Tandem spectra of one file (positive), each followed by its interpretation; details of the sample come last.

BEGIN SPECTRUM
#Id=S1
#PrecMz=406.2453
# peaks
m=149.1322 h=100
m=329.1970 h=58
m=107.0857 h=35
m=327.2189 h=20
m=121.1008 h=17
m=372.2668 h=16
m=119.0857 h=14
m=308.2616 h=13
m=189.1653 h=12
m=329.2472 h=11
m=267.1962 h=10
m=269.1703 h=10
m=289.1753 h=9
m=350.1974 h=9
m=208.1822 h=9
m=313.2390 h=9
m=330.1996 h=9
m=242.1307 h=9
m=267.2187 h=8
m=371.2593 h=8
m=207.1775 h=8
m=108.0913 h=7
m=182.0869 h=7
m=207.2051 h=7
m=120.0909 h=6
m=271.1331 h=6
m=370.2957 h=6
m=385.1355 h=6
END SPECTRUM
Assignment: Ion formula probably C19H36NO8+. This scan alone may not settle the call. Estimated probability 0.88. Retention time: 314 s.
Peak assignments: 107.0857 = C8H11+ | 119.0857 = C9H11+ | 121.1008 = C9H13+ | 149.1322 = C11H17+ | 267.1962 = C16H27O3+ | 329.1970 = C17H29O6+ loss of C2H7NO2

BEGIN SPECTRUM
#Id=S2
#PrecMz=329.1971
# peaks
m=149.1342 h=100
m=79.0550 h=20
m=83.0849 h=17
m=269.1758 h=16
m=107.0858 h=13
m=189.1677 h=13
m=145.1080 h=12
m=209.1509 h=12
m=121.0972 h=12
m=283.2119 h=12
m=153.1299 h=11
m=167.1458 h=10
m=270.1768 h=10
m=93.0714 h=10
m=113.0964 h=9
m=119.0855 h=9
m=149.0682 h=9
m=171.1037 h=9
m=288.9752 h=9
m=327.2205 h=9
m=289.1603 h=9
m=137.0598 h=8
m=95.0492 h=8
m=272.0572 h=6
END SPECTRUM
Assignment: Ion formula C17H29O6+; adduct and structure open. This scan alone may not settle the call. Much of the strong signal is not assigned to this ion. Retention time: 315 s.

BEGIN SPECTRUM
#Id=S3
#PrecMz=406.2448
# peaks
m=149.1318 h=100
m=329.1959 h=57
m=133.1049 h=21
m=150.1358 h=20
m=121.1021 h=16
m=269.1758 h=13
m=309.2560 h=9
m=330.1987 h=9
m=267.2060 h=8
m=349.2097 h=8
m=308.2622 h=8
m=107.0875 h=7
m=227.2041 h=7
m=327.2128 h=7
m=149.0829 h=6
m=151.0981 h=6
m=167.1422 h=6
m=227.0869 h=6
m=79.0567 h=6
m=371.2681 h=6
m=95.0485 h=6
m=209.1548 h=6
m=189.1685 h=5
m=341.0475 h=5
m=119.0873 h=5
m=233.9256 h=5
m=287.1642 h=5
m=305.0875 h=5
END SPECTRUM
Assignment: Ion formula probably C19H36NO8+. This scan alone may not settle the call. Estimated probability 0.79. Retention time: 317 s.
Peak assignments: 95.0485 = C6H7O+ | 149.1318 = C11H17+ | 167.1422 = C11H19O+ | 269.1758 = C15H25O4+ | 287.1642 = C18H23O3+ | 329.1959 = C17H29O6+ loss of C2H7NO2

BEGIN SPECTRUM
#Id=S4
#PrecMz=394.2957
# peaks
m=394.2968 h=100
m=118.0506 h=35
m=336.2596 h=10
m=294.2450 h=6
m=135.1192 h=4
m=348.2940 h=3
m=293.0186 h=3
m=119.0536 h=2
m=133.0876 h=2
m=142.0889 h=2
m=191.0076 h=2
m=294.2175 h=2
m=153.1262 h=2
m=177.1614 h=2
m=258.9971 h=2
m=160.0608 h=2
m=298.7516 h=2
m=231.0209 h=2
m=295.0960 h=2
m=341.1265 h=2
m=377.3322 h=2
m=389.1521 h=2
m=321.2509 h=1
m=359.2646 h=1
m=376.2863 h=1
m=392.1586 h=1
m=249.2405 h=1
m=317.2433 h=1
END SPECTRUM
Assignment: Ion formula probably C23H40NO4+. Estimated probability 0.81. Retention time: 319 s.
Peak assignments: 118.0506 = C4H8NO3+ | 153.1262 = C10H17O+ | 160.0608 = C6H10NO4+ | 394.2968 = precursor

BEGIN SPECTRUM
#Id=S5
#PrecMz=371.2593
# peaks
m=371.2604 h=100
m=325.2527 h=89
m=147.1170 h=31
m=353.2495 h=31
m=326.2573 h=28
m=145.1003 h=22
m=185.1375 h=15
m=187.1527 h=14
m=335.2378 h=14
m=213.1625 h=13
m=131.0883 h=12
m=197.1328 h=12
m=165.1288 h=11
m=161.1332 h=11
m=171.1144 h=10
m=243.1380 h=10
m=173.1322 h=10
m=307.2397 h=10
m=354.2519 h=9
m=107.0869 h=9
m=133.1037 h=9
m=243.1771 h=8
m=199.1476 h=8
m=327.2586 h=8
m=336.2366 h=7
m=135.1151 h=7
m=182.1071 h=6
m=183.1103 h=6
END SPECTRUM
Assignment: Losses from the precursor: H2O to 353.2495, 2 H2O to 335.2378, CH2O2 to 325.2527. Low-mass fragments fit 173.1322 C13H17+, 147.1170 C11H15+, 145.1003 C11H13+. Formula: undetermined. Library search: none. Retention time: 310 s.

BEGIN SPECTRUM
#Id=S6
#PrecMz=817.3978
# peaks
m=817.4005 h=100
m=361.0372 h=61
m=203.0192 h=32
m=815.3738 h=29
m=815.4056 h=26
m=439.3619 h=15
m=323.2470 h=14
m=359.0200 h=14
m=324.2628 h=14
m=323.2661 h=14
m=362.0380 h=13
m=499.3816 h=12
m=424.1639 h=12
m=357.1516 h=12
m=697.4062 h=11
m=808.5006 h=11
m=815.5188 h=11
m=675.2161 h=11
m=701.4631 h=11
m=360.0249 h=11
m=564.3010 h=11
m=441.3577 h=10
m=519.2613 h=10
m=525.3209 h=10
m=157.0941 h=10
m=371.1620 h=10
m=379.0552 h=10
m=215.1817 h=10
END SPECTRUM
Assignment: Ion formula probably C41H62NaO15+. Retention time: 323 s.

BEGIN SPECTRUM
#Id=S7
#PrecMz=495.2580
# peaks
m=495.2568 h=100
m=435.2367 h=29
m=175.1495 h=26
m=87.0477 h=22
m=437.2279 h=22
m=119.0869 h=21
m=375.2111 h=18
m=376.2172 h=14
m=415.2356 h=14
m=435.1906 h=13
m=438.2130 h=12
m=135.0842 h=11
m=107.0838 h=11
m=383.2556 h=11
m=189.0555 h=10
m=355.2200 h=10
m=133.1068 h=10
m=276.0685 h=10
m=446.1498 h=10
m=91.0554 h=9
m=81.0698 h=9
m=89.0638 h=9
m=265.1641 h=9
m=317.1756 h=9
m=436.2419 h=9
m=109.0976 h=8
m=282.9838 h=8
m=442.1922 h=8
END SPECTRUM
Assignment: Ion formula probably C24H40NaO9+. This scan alone may not settle the call. Retention time: 322 s.

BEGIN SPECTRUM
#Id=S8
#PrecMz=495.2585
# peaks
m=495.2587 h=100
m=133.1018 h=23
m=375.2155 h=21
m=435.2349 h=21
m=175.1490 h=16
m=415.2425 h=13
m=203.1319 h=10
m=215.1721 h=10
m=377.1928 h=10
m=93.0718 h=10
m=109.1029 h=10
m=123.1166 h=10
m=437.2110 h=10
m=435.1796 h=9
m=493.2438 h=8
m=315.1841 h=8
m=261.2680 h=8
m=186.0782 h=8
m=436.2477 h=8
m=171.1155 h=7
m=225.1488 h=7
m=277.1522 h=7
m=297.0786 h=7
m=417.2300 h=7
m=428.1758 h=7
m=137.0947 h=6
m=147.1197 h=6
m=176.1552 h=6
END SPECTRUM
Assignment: Ion formula probably C24H40NaO9+. This scan alone may not settle the call. Retention time: 323 s.

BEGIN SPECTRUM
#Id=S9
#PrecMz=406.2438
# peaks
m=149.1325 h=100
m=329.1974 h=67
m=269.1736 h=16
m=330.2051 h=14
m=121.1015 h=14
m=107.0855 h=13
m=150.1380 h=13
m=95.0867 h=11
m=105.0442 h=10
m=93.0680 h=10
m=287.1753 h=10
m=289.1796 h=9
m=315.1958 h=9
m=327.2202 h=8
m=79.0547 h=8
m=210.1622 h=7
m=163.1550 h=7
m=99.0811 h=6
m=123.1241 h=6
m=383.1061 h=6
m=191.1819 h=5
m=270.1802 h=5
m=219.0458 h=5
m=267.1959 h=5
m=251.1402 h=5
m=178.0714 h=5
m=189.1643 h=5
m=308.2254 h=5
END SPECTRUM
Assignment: Ion formula probably C19H36NO8+. This scan alone may not settle the call. Estimated probability 0.81. Retention time: 316 s.
Peak assignments: 79.0547 = C6H7+ | 99.0811 = C6H11O+ | 107.0855 = C8H11+ | 121.1015 = C9H13+ | 149.1325 = C11H17+ | 178.0714 = C6H12NO5+ | 189.1643 = C14H21+ | 267.1959 = C16H27O3+ | 269.1736 = C15H25O4+ | 289.1796 = C18H25O3+

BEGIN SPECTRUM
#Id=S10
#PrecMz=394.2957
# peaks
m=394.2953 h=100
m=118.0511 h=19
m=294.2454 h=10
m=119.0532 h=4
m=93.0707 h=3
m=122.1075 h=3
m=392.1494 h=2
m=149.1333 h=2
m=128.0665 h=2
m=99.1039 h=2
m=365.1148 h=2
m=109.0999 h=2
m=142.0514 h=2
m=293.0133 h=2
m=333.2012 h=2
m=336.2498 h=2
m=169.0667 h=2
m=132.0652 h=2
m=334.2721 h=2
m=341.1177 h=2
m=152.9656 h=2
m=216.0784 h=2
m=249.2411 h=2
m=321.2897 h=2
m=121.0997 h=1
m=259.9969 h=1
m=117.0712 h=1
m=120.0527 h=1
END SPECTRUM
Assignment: Ion formula probably C23H40NO4+. This scan alone may not settle the call. Retention time: 320 s.

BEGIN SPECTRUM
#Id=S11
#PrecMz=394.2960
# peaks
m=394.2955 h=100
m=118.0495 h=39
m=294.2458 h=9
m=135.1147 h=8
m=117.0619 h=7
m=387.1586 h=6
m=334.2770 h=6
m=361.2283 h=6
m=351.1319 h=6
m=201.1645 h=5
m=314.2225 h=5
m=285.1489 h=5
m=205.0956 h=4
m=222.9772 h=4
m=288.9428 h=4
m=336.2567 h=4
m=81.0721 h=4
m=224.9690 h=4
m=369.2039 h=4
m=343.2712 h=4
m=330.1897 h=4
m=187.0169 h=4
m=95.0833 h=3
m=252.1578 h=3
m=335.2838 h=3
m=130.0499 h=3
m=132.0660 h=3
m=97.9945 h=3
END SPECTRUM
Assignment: Ion formula probably C23H40NO4+. This scan alone may not settle the call. Retention time: 318 s.

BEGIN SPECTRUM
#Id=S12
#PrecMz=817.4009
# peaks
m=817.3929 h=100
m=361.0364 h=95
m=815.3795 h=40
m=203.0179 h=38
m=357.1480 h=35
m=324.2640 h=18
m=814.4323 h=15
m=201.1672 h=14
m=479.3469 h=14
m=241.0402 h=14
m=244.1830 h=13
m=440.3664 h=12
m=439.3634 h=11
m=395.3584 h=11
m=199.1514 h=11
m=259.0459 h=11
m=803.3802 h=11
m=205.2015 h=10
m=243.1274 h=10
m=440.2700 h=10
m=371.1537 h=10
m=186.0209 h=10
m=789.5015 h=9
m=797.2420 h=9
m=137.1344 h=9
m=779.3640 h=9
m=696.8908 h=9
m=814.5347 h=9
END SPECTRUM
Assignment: Ion formula probably C41H62NaO15+. This scan alone may not settle the call. Estimated probability 0.81. Retention time: 321 s.
Candidates for C41H62O15 [M+Na]+, with the chance of each: Betavulgaroside IV, CC1(C)CCC2(C(=O)O)CCC3(C)C(=CCC4C5(C)CCC(OC6OC(C(=O)O)C(O)C(OC(OCC(=O)O)C(O)C(=O)O)C6O)C(C)(C)C5CCC43C)C2C1, p=0.14 | something else, p=0.86
Peak assignments: 203.0179 = C7H7O7+ | 244.1830 = C17H24O+• | 259.0459 = C10H11O8+ | 357.1480 = C24H21O3+ | 361.0364 = C11H14NaO12+ | 371.1537 = C14H27O11+ | 440.3664 = C30H48O2+• | 479.3469 = C30H48NaO3+ | 803.3802 = C40H60NaO15+ loss of CH2 | 817.3929 = precursor

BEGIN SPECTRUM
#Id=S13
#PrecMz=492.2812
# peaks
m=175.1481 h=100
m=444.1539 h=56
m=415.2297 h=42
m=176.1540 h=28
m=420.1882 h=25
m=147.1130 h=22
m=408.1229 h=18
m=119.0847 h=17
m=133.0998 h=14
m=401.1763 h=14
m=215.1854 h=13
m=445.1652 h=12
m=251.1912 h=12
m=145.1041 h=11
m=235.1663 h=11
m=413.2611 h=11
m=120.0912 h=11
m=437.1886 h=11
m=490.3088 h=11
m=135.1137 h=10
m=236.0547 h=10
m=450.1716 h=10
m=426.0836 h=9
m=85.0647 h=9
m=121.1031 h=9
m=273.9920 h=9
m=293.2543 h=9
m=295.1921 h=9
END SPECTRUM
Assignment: Ion formula C23H42NO10+; adduct and structure open. This scan alone may not settle the call. Much of the strong signal is not assigned to this ion. Retention time: 326 s.

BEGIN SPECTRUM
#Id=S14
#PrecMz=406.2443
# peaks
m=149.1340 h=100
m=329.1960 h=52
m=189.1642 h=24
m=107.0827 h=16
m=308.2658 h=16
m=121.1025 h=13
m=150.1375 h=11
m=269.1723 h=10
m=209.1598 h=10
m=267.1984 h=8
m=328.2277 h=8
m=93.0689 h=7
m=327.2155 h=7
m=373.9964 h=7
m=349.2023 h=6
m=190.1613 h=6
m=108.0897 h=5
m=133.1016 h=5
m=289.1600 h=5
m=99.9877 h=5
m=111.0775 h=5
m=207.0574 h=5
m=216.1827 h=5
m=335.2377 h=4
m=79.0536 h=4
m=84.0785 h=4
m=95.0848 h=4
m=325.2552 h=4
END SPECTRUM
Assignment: Ion formula probably C19H36NO8+. This scan alone may not settle the call. Much of the strong signal is not assigned to this ion. Retention time: 314 s.

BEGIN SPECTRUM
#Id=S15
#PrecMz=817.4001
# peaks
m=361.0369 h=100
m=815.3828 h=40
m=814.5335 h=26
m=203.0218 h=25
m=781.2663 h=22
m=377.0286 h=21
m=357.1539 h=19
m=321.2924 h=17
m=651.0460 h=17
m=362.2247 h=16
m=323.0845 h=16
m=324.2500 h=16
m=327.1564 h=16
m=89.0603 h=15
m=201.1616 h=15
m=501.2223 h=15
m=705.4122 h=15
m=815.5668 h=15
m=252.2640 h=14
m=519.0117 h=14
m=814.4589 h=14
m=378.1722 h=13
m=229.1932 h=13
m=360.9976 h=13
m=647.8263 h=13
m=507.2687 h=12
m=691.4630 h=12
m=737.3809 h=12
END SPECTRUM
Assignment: Ion formula probably C41H62NaO15+. This scan alone may not settle the call. Retention time: 324 s.

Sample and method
Organism or sample type: Homo sapiens
Instrument: maXis
Study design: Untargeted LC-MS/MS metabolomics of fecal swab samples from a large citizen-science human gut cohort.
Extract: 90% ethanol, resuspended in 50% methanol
Clinical group: unhealthy (not otherwise specified)
Material: feces
Data set: AmericanGut3K dataset
